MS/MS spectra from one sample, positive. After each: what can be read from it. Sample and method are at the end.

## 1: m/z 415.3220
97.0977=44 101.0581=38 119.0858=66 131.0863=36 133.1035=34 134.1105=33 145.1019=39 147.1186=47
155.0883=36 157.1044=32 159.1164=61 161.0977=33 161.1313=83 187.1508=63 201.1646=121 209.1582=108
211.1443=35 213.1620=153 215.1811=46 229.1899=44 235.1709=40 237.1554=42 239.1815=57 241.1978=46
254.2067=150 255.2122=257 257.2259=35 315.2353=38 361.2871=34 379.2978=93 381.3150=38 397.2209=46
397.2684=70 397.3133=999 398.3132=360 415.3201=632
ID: Ion formula C27H43O3+; adduct and structure open. A better scan would help confirm this. Estimated probability 0.98. tR 408 s.
Assigned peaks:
  119.0858 = C9H11+
  159.1164 = C12H15+
  201.1646 = C15H21+
  215.1811 = C16H23+
  235.1709 = C15H23O2+
  239.1815 = C18H23+
  255.2122 = C19H27+
  379.2978 = C27H39O+
  397.3133 = C27H41O2+
  415.3201 = C27H43O3+ (precursor)

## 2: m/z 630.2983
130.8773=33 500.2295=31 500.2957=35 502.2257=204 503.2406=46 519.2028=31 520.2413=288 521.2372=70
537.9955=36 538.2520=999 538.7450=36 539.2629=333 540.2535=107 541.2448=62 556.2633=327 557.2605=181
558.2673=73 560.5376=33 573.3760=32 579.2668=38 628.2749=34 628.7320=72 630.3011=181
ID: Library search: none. No formula scored well. tR 382 s.

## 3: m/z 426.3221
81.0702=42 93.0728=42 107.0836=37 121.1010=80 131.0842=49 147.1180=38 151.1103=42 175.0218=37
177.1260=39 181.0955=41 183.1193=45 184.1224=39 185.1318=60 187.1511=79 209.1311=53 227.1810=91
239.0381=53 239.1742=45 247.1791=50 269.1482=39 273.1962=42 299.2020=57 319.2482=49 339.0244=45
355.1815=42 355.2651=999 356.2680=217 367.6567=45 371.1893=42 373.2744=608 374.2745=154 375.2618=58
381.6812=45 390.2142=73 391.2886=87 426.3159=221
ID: Tentatively cholic acid, CC(CCC(=O)O)C1CCC2C3C(O)CC4CC(O)CCC4(C)C3CC(O)C12C or a related isomer (C24H40O5, [M+NH4]+). Likely class: Steroids and steroid derivatives. Estimated probability 0.56. tR 397 s.
Assigned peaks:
  81.0702 = C6H9+
  121.1010 = C9H13+
  185.1318 = C14H17+
  227.1810 = C17H23+
  319.2482 = C17H35O5+
  355.2651 = C24H35O2+
  373.2744 = C24H37O3+
Chance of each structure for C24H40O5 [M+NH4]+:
  0.10 cholic acid, CC(CCC(=O)O)C1CCC2C3C(O)CC4CC(O)CCC4(C)C3CC(O)C12C
  0.06 1,3,12-Trihydroxycholan-24-oic acid, CC(CCC(=O)O)C1CCC2C3CCC4CC(O)CC(O)C4(C)C3CC(O)C12C
  0.05 avicholic acid, CC(CCC(=O)O)C1C(O)CC2C3C(O)CC4CC(O)CCC4(C)C3CCC21C
  0.04 1beta,3alpha,7alpha-Trihydroxy-5beta-cholan-24-oic Acid, CC(CCC(=O)O)C1CCC2C3C(O)CC4CC(O)CC(O)C4(C)C3CCC12C
  0.75 something else

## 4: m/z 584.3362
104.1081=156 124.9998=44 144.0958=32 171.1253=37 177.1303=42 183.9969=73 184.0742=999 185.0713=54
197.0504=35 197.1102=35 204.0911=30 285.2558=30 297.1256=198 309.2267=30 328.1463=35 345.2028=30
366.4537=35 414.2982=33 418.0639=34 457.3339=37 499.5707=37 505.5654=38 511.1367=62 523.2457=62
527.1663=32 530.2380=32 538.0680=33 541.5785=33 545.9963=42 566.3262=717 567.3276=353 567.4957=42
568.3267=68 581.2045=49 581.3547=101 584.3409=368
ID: C30H51NO8P+; most likely C30H50NO8P as [M+H]+. No structure assigned. Likely class: Glycerophospholipids. Estimated probability 0.88. tR 407 s.
Assigned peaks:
  104.1081 = C5H14NO+
  124.9998 = C2H6O4P+
  184.0742 = C5H15NO4P+
  566.3262 = C30H49NO7P+
  584.3409 = C30H51NO8P+ (precursor)

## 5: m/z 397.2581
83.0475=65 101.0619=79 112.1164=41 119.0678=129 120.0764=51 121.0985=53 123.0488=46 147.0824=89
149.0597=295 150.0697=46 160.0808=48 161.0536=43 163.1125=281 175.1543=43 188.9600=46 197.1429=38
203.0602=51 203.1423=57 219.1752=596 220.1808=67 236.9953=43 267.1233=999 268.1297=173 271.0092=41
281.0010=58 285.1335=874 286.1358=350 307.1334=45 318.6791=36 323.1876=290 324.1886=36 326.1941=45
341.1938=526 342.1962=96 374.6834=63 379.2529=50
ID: Tentatively CC(C)(C)c1cc(CCC(=O)OCC(CO)(CO)CO)cc(C(C)(C)C)c1O or a related isomer (C22H36O6, [M+H]+). Estimated probability 0.53. tR 422 s.
Assigned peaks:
  149.0597 = C9H9O2+
  163.1125 = C11H15O+
  203.1423 = C14H19O+
  219.1752 = C15H23O+
  267.1233 = C14H19O5+
  285.1335 = C14H21O6+
  323.1876 = C18H27O5+
  341.1938 = C18H29O6+
Chance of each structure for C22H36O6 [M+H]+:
  0.44 CC(C)(C)c1cc(CCC(=O)OCC(CO)(CO)CO)cc(C(C)(C)C)c1O
  0.56 something else

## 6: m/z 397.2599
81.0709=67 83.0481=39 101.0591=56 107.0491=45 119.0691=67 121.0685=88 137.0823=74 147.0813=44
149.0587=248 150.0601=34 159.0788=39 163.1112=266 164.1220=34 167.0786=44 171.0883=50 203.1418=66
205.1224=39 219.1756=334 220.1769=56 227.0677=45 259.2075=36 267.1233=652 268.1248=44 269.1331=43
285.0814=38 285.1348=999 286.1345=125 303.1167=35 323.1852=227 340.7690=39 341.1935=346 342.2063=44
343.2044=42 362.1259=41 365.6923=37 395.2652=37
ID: Tentatively CC(C)(C)c1cc(CCC(=O)OCC(CO)(CO)CO)cc(C(C)(C)C)c1O or a related isomer (C22H36O6, [M+H]+). Likely class: Fatty Acyls. Estimated probability 0.53. tR 421 s.
Assigned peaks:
  81.0709 = C6H9+
  101.0591 = C5H9O2+
  107.0491 = C7H7O+
  137.0823 = C5H13O4+
  147.0813 = C10H11O+
  149.0587 = C9H9O2+
  163.1112 = C11H15O+
  203.1418 = C14H19O+
  219.1756 = C15H23O+
  267.1233 = C14H19O5+
  285.1348 = C14H21O6+
  323.1852 = C18H27O5+
Chance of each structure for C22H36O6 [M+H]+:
  0.44 CC(C)(C)c1cc(CCC(=O)OCC(CO)(CO)CO)cc(C(C)(C)C)c1O
  0.56 something else

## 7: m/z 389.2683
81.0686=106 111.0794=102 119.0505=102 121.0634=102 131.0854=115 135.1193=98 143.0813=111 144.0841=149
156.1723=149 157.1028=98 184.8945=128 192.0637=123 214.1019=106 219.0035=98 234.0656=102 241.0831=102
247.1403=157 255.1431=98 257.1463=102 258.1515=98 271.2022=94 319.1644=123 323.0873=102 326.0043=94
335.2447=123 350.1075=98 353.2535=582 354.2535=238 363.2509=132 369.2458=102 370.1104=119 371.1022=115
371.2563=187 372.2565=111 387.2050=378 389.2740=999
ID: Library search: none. No formula scored well. Neutral losses: H2O to 371.2563. By mass alone: 143.0813 C6H11N2O2+, 131.0854 C10H11+. tR 391 s.

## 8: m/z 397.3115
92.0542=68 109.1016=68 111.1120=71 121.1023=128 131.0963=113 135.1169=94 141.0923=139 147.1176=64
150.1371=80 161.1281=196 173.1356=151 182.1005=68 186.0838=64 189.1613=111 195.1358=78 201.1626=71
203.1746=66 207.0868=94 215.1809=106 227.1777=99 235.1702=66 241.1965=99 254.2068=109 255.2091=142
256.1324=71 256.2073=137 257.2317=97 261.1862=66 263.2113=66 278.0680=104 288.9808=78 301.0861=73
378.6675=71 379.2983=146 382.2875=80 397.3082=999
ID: Best ion formula, uncertain: C27H41O2+. tR 409 s.

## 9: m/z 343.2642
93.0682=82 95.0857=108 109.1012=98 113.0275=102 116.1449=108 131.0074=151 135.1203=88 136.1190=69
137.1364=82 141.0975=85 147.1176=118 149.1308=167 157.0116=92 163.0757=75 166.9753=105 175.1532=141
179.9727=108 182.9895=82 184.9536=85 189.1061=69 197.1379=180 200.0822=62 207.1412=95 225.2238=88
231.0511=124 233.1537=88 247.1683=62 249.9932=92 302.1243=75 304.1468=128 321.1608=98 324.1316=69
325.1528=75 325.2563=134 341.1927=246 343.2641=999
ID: Best ion formula, uncertain: C23H35O2+. Much of the strong signal is not assigned to this ion. tR 414 s.

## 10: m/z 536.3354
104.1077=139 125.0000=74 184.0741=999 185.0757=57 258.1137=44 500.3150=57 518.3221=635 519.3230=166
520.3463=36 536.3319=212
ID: C26H51NO8P+; most likely C26H50NO8P as [M+H]+. No structure assigned. Likely class: Glycerophospholipids. Estimated probability 0.78. tR 401 s.
Assigned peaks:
  104.1077 = C5H14NO+
  125.0000 = C2H6O4P+
  184.0741 = C5H15NO4P+
  258.1137 = C15H16NO3+
  500.3150 = C26H47NO6P+
  518.3221 = C26H49NO7P+
  536.3319 = C26H51NO8P+ (precursor)

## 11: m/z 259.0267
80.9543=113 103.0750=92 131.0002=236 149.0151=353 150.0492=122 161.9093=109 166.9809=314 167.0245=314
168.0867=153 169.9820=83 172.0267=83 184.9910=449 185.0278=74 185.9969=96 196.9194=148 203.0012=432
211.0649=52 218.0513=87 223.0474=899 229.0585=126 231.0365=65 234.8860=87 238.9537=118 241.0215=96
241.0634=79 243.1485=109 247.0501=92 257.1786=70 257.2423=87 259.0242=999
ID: Reads as iron adduct ion (FeC9H15O5+). A better scan would help confirm this. Estimated probability 0.73. tR 429 s.

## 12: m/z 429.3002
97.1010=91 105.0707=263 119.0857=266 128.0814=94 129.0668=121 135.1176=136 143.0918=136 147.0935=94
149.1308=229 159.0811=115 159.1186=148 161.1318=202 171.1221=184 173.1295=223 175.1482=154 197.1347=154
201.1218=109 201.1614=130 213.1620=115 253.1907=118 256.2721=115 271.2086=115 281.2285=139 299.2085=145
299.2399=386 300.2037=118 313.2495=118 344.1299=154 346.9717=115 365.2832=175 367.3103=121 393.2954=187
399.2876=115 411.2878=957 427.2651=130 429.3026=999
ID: Ion formula C27H41O4+; adduct and structure open. tR 389 s.

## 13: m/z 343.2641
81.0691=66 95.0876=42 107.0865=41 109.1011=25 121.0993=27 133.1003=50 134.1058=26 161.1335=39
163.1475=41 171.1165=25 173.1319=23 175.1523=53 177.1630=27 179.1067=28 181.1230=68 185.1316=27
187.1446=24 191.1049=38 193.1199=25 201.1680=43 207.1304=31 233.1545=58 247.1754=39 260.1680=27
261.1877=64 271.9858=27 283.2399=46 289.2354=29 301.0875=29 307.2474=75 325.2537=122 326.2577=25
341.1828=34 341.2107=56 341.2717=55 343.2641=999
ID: Ion formula C23H35O2+; adduct and structure open. tR 426 s.

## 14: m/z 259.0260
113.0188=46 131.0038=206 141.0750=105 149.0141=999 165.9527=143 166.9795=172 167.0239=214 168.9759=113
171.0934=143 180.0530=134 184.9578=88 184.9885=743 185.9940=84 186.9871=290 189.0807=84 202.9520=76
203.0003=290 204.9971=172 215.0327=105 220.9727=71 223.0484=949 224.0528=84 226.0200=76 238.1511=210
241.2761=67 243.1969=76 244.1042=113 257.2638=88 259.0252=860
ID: Reads as metal adduct ion. Estimated probability 0.63. tR 411 s.

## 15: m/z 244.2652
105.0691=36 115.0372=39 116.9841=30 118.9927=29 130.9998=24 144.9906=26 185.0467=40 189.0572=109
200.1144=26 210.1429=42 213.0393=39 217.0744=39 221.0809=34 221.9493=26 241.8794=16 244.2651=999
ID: Best ion formula, uncertain: C15H34NO+. A better scan would help confirm this. tR 413 s.

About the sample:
Source: Mus musculus
Instrument: maXis
Study design: Metabolomics of a mouse model of autism induced by maternal immune stimulation (poly I:C) in pregnant mice, with offspring or dams carrying or not Streptococcus colonization. Many tissues and biofluids (feces, brain, liver, placenta, intestine, serum, urine) were sampled.
Material: liver
Treatment: poly I:C, no Streptococcus
Data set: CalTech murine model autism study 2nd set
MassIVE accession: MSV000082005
